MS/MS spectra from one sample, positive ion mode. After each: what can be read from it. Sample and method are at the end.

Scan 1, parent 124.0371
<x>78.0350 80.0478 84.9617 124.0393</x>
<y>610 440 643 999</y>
Tentative composition C4H7NNaO2+. Eluted at 6.9 min.

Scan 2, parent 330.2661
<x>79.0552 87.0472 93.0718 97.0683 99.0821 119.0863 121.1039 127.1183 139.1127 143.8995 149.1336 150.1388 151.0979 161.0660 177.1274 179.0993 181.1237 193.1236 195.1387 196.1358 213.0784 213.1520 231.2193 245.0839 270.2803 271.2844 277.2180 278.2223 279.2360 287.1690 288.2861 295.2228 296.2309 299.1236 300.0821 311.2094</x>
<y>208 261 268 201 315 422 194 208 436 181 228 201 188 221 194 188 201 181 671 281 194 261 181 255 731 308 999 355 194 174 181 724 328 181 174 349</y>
Tentative composition C18H36NO4+. A better scan would help confirm this. Eluted at 7.3 min.

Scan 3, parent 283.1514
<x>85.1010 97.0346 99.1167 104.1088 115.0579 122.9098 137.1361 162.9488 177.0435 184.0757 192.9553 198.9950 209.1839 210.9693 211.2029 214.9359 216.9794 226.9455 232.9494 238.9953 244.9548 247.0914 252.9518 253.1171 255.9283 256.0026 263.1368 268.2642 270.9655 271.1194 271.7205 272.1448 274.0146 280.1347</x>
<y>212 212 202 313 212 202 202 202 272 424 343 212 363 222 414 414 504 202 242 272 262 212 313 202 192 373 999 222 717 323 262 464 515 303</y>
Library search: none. Formula: undetermined. Fragments with one fitting formula: 99.1167 C7H15+, 85.1010 C6H13+. Eluted at 7.4 min.

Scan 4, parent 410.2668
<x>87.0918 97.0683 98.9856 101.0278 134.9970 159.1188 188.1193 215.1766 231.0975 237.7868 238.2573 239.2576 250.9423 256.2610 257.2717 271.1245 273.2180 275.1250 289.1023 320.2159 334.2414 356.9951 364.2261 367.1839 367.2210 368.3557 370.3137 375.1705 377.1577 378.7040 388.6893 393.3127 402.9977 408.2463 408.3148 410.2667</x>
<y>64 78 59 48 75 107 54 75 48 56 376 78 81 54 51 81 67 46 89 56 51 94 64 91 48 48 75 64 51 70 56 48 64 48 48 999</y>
Tentative composition C19H41NO6P+. A better scan would help confirm this. Eluted at 7.6 min.

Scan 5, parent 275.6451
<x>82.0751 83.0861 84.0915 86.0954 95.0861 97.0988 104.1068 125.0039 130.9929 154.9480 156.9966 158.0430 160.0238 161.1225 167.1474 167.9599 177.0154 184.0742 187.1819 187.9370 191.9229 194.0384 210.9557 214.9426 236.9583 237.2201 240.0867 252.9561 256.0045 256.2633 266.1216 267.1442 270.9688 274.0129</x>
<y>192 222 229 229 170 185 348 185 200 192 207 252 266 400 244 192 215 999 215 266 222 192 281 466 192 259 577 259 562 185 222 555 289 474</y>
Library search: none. Formula: undetermined. Eluted at 7.7 min.

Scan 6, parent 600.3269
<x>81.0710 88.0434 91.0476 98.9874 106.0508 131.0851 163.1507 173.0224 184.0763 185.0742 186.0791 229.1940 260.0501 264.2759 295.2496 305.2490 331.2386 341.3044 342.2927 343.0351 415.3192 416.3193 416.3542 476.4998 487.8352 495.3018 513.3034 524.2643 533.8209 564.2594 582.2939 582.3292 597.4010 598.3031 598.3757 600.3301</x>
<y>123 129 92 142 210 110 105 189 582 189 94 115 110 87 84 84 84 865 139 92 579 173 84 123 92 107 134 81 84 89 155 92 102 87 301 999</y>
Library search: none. Formula: undetermined. Fragments with one fitting formula: 106.0508 C3H8NO3+, 81.0710 C6H9+. Eluted at 8.7 min.

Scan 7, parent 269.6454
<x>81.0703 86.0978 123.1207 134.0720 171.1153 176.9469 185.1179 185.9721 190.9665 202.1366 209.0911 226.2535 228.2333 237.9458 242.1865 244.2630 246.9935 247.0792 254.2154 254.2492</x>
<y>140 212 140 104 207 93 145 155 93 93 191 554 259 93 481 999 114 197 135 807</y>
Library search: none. Formula: undetermined. Eluted at 8.8 min.

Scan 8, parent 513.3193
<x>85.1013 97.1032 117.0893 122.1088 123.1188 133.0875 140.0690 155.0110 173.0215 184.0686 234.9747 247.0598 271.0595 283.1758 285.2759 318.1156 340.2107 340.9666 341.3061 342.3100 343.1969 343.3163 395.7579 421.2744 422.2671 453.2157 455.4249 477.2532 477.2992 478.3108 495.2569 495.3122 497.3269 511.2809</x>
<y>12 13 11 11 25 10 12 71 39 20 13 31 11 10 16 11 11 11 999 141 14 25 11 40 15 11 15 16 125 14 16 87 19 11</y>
Likely the lipid LPG 18:0 (C24H49O9P, [M+H]+). Confidence 0.75. Eluted at 9.5 min.
Peak assignments: 155.0110 C3H8O5P+ | 341.3061 C21H41O3+ | 477.2992 C24H46O7P+ | 495.3122 C24H48O8P+

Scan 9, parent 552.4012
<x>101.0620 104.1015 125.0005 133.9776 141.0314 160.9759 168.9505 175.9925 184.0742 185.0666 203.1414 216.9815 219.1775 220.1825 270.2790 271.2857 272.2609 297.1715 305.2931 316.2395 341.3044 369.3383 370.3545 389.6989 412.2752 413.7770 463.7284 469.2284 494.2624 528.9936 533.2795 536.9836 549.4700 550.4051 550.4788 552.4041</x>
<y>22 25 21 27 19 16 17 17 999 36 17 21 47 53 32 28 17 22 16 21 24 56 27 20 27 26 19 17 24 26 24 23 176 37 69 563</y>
C28H59NO7P+; most likely C28H58NO7P as [M+H]+. No structure assigned. Likely class: Glycerophospholipids. Confidence 0.93. Eluted at 9.8 min.
Ranked candidates for C28H58NO7P [M+H]+: CCCCCCCCCCCCCCCCOC(C)(C)C(COP(=O)([O-])OCC[N+](C)(C)C)OC(C)=O 10% | not listed 90%
Peak assignments: 184.0742 C5H15NO4P+ | 369.3383 C23H45O3+ | 552.4041 C28H59NO7P+ precursor

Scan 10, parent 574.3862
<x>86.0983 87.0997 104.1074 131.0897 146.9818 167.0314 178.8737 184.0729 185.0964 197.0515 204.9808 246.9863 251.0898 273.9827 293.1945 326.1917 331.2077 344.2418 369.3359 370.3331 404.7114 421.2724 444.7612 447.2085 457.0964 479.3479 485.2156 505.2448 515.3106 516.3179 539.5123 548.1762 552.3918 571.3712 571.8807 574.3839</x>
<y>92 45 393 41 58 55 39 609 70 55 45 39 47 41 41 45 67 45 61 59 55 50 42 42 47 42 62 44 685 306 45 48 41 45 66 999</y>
C28H58NNaO7P+; most likely C28H58NO7P as [M+Na]+. No structure assigned. Likely class: Glycerophospholipids. Confidence 0.97. Eluted at 9.9 min.
Ranked candidates for C28H58NO7P [M+Na]+: CC(C)CCCCCCCCCCCCCC(C)CC(=O)OCC(O)COP(=O)([O-])OCC[N+](C)(C)C 10% | CCCCCCCCCCCCCCCCOC(C)(C)C(COP(=O)([O-])OCC[N+](C)(C)C)OC(C)=O 6% | not listed 84%
Peak assignments: 104.1074 C5H14NO+ | 146.9818 C2H5NaO4P+ | 185.0964 C13H13O+ | 369.3359 C23H45O3+ | 370.3331 C22H44NO3+ | 479.3479 C25H52O6P+ | 515.3106 C25H49NaO7P+ | 574.3839 C28H58NNaO7P+ precursor

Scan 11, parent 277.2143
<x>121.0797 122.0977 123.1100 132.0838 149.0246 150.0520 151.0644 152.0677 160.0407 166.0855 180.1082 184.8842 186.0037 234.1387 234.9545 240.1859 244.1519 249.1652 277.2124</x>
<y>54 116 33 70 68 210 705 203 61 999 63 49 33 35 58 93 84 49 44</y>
Ion formula C16H30NaO2+; adduct and structure open. This ion alone may not settle the call. Some main peaks are unassigned, so the spectrum may be mixed. Eluted at 10.0 min.

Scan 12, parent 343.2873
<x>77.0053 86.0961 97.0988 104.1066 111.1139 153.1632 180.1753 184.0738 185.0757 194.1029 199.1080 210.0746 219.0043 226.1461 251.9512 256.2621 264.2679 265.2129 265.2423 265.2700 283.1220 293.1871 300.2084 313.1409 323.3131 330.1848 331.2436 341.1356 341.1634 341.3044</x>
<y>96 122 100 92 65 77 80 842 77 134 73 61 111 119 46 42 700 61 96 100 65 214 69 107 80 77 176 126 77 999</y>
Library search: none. Formula: undetermined. Fragments with one fitting formula: 153.1632 C11H21+, 104.1066 C5H14NO+, 86.0961 C5H12N+. Eluted at 10.6 min.

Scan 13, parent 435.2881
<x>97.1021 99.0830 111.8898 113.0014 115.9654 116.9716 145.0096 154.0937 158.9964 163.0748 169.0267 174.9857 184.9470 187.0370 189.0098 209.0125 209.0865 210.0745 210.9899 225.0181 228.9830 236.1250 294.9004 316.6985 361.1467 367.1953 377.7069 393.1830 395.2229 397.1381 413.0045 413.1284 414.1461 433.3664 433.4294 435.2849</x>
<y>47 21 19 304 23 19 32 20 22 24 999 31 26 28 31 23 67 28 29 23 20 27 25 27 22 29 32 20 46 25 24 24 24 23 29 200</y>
C22H44O6P+; most likely C22H43O6P as [M+H]+. No structure assigned. A better scan would help confirm this. Confidence 0.88. Eluted at 10.6 min.
Ranked candidates for C22H43O6P [M+H]+: CCCCCCCCC=CCCCCCCC=COCC(O)COP(=O)(O)OC (in silico) 12% | not listed 88%
Peak assignments: 97.1021 C7H13+ | 169.0267 C4H10O5P+ | 435.2849 C22H44O6P+ precursor

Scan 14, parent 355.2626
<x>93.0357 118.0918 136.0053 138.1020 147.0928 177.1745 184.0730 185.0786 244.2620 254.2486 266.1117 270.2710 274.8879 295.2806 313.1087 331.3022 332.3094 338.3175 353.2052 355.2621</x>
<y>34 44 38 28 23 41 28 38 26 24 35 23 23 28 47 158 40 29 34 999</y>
Ion formula C22H36NaO2+; adduct and structure open. This ion alone may not settle the call. Eluted at 10.8 min.

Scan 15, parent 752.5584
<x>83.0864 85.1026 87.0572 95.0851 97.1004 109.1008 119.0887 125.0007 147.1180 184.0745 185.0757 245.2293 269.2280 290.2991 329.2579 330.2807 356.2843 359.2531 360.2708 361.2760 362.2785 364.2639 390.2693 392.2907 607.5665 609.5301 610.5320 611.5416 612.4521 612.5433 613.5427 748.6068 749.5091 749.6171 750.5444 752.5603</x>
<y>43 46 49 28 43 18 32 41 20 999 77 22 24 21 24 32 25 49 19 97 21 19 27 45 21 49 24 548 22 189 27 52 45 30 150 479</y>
Tentative composition C43H79NO7P+. Confidence 0.55. Eluted at 12.2 min.
Peak assignments: 83.0864 C6H11+ | 85.1026 C6H13+ | 97.1004 C7H13+ | 125.0007 C2H6O4P+ | 184.0745 C5H15NO4P+ | 361.2760 C23H37O3+ | 609.5301 C41H69O3+ | 611.5416 C41H71O3+ | 752.5603 C43H79NO7P+ precursor

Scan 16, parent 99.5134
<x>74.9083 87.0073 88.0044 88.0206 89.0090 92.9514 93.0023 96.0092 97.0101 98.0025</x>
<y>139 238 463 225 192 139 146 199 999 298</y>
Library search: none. Formula: undetermined. Eluted at 13.3 min.

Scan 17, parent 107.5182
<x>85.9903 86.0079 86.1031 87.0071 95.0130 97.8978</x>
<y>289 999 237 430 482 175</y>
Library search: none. Formula: undetermined. Eluted at 13.5 min.

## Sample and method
Organism: Mus musculus
Instrument: maXis
Study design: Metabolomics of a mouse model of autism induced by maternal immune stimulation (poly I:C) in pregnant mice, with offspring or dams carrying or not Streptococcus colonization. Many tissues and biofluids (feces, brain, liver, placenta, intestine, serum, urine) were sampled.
Material: colon
Treatment: poly I:C, no Streptococcus
Project: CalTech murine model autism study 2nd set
